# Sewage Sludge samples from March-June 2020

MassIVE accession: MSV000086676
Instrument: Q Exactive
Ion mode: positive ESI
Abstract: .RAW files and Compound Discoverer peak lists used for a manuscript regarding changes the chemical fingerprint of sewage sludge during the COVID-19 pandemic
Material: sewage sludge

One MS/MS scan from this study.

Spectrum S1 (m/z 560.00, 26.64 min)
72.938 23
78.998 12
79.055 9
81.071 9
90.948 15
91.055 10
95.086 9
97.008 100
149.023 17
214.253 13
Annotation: Likely inorganic or metal-containing ion. A better scan would help confirm this.
